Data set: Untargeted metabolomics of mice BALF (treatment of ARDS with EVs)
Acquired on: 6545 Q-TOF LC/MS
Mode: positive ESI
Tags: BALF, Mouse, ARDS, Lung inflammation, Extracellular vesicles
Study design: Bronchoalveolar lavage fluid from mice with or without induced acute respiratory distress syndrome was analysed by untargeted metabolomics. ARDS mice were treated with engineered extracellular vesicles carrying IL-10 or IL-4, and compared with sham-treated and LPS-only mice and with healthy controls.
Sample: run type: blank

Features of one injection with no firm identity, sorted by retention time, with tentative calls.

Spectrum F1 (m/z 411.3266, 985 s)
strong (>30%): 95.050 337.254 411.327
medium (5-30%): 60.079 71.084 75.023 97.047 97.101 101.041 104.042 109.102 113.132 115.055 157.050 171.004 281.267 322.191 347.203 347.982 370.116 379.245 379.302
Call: Best ion formula, uncertain: C28H43O2+.

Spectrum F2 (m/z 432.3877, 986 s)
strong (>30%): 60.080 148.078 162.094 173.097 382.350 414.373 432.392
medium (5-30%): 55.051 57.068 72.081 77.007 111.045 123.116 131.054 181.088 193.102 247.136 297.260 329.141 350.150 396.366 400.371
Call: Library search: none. No confident formula. Mass differences fit 2 H2O to 396.366. Small ions: 111.045 C6H7O2+, 72.081 C4H10N+, 60.080 C3H10N+.

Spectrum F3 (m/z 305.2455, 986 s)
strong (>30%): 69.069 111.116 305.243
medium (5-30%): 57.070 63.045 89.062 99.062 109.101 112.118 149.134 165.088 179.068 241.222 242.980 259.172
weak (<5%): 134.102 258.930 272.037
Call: Tentatively the lipid FA 18:1 (C18H34O2, [M+Na]+). This ion alone may not settle the call. (p = 0.51).
Assigned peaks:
m/z 57.070 C4H9+
m/z 63.045 C2H7O2+
m/z 69.069 C5H9+
m/z 109.101 C8H13+ (C10H21NaO2 lost)
m/z 111.116 C8H15+ (C10H19NaO2 lost)
m/z 149.134 C11H17+ (C7H17NaO2 lost)
m/z 165.088 C8H14NaO2+ (C10H20 lost)
m/z 305.243 precursor

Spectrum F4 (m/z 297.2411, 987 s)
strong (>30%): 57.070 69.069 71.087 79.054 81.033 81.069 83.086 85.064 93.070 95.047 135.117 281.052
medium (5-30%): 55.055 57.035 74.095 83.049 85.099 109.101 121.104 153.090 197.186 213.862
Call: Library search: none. No confident formula. Small ions: 135.117 C10H15+, 93.070 C7H9+, 83.086 C6H11+, 79.054 C6H7+, 71.087 C5H11+, 69.069 C5H9+, 57.070 C4H9+, 57.035 C3H5O+, 55.055 C4H7+.

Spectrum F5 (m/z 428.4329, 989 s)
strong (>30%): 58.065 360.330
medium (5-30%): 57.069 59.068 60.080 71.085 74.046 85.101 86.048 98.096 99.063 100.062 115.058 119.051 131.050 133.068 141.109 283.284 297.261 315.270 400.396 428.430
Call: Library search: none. No confident formula. Small ions: 98.096 C6H12N+, 85.101 C6H13+, 71.085 C5H11+, 60.080 C3H10N+, 58.065 C3H8N+, 57.069 C4H9+.

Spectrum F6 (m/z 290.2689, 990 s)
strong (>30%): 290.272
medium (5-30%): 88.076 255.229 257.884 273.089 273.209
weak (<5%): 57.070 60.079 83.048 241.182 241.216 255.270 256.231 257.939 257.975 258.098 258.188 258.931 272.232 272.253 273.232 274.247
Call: Best ion formula, uncertain: C16H36NO3+. A better scan would help confirm this.

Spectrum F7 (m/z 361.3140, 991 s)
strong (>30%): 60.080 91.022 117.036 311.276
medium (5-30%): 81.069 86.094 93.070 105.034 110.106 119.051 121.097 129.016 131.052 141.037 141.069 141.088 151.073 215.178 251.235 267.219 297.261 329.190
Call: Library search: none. No confident formula. Small ions: 93.070 C7H9+, 60.080 C3H10N+.

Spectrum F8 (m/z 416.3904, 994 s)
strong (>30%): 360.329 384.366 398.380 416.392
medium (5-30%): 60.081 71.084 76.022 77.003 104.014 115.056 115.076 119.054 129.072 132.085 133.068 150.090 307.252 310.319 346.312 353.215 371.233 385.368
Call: Best ion formula, uncertain: C28H50NO+. (p = 0.60).
Candidates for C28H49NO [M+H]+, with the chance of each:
CC(C)CCCC(C)C1CCC2C3C(C)CC4N(C)C(=O)CCC4(C)C3CCC12C, p=0.18
none of these, p=0.82
Assigned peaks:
m/z 60.081 C3H10N+
m/z 150.090 C9H12NO+
m/z 346.312 C23H40NO+ (C5H10 lost)
m/z 360.329 C24H42NO+ (C4H8 lost)
m/z 384.366 C27H46N+ (CH4O lost)
m/z 398.380 C28H48N+ (H2O lost)
m/z 416.392 precursor

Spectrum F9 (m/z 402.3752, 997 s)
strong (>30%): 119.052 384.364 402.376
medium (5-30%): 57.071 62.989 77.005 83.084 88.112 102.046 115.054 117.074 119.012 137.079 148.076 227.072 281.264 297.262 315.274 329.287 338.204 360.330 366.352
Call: Best ion formula, uncertain: C27H48NO+. (p = 0.62).
Assigned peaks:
m/z 57.071 C4H9+
m/z 88.112 C5H14N+
m/z 115.054 C9H7+
m/z 148.076 C9H10NO+
m/z 384.364 C27H46N+ (H2O lost)
m/z 402.376 precursor

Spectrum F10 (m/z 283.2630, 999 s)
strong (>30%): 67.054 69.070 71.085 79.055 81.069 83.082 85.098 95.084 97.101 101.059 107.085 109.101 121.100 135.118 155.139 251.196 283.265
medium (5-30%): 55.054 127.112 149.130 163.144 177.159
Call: Ion C18H35O2+, likely [M+H]+ of C18H34O2; structure open. (p = 0.77).
Assigned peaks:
m/z 55.054 C4H7+
m/z 67.054 C5H7+
m/z 69.070 C5H9+
m/z 71.085 C5H11+
m/z 79.055 C6H7+
m/z 81.069 C6H9+
m/z 97.101 C7H13+ (C11H22O2 lost)
m/z 101.059 C5H9O2+ (C13H26 lost)
m/z 107.085 C8H11+ (C10H24O2 lost)
m/z 109.101 C8H13+ (C10H22O2 lost)
m/z 127.112 C8H15O+ (C10H20O lost)
m/z 135.118 C10H15+ (C8H20O2 lost)
m/z 283.265 precursor

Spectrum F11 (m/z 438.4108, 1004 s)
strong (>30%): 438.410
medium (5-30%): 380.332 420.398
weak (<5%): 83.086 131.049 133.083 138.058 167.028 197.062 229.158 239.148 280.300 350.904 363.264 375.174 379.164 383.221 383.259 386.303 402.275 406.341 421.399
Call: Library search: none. No confident formula. Mass differences fit H2O to 420.398. Small ions: 83.086 C6H11+.

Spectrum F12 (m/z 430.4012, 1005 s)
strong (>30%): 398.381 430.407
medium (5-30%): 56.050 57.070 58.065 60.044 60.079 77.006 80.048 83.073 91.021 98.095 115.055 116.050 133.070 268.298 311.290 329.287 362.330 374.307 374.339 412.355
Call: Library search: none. No confident formula. Mass differences fit C4H8 to 374.339. Small ions: 116.050 C8H6N+, 115.055 C9H7+, 60.044 C2H6NO+, 58.065 C3H8N+, 57.070 C4H9+, 56.050 C3H6N+.

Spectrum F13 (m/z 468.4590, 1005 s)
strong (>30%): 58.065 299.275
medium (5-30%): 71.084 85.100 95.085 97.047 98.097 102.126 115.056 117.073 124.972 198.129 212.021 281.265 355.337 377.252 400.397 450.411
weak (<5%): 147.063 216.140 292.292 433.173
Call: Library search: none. Candidate ion formulas, none certain: C33H58N+ 0.63. If right, neutral C33H57N, [M+H]+. Assuming C33H58N+: fragments: 400.397 C28H50N+, 355.337 C26H43+, 299.275 C22H35+, 98.097 C6H12N+, 95.085 C7H11+, 58.065 C3H8N+. Mass differences fit C5H8 to 400.397.

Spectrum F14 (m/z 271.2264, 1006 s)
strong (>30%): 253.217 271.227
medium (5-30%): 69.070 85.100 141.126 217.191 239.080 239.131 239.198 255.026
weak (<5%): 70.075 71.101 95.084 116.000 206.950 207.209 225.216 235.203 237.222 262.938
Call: Ion C16H31O3+, likely [M+H]+ of C16H30O3; structure open. (p = 0.73).
Candidates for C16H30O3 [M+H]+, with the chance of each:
15-oxo-hexadecanoic acid, CC(=O)CCCCCCCCCCCCCC(=O)O, p=0.09
5-Oxohexadecanoic acid, CCCCCCCCCCCC(=O)CCCC(=O)O, p=0.06
4-keto palmitic acid, CCCCCCCCCCCCC(=O)CCC(=O)O, p=0.04
8-Oxohexadecanoic acid, CCCCCCCCC(=O)CCCCCCC(=O)O, p=0.04
11-Oxohexadecanoic acid, CCCCCC(=O)CCCCCCCCCC(=O)O, p=0.03
none of these, p=0.74
Assigned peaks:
m/z 69.070 C5H9+
m/z 85.100 C6H13+ (C10H18O3 lost)
m/z 141.126 C9H17O+ (C7H14O2 lost)
m/z 253.217 C16H29O2+ (H2O lost)
m/z 271.227 precursor

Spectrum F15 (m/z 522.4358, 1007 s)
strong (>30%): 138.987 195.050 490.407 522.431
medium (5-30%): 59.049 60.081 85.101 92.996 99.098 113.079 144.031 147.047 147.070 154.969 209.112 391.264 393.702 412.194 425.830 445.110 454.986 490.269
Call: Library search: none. No confident formula. Mass differences fit CH4O to 490.407. Small ions: 85.101 C6H13+, 60.081 C3H10N+, 59.049 C3H7O+.
